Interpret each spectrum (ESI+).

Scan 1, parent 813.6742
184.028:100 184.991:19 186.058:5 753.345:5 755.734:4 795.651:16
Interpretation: Best ion formula, uncertain: C47H92N2O6P+. The selected precursor is its M+2 isotope peak. (p = 0.52). Elutes at 1346 s.

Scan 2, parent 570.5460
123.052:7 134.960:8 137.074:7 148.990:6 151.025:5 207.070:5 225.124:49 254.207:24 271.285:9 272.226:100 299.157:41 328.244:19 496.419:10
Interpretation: Best ion formula, uncertain: C35H72NO4+. This scan alone may not settle the call. Some main peaks are unassigned, so the spectrum may be mixed. Elutes at 1356 s.

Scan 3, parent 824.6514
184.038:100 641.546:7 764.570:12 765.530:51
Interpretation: Likely formula C48H90NO7P ([M+H]+, ion C48H91NO7P+). Class: Glycerophospholipids. This scan alone may not settle the call. (p = 0.86). Elutes at 1356 s.
Peaks:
764.570 C45H81O7P+•
184.038 C4H11NO5P+

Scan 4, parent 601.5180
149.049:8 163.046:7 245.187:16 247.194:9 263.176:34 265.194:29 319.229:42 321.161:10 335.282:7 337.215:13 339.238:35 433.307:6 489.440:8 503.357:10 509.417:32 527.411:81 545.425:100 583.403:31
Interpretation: Best ion formula, uncertain: C39H69O4+. Some main peaks are unassigned, so the spectrum may be mixed. Elutes at 1344 s.

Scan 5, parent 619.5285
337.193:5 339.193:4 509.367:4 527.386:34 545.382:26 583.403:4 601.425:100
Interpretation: Ion formula C39H71O5+; adduct and structure open. This scan alone may not settle the call. Some main peaks are unassigned, so the spectrum may be mixed. Elutes at 1348 s.

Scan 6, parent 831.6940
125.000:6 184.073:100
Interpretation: Likely formula C47H95N2O7P ([M+H]+, ion C47H96N2O7P+). (p = 0.83). Elutes at 1350 s.
Peaks:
184.073 C5H15NO4P+
125.000 C2H6O4P+

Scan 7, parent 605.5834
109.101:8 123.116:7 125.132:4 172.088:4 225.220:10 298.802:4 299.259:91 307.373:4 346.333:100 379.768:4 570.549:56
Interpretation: Precursor loses H2O + NH3 to 570.549. Low-mass fragments fit 123.116 C9H15+, 109.101 C8H13+. Elutes at 1355 s.

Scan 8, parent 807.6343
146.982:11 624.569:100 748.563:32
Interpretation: A weak lead: SM 40:2;O2, C45H89N2O6P, [M+Na]+. (p = 0.51). Elutes at 1341 s.
Peaks:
748.563 C42H80NNaO6P+
146.982 C2H5NaO4P+

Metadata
Species: Homo sapiens
Instrument: LTQ Velos ETD
Study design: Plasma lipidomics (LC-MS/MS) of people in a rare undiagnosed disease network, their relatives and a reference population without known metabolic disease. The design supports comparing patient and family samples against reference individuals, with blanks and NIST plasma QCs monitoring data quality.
Material: blood plasma
Clinical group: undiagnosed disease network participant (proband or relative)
Method: LC-MS/MS lipidomics positive mode
Data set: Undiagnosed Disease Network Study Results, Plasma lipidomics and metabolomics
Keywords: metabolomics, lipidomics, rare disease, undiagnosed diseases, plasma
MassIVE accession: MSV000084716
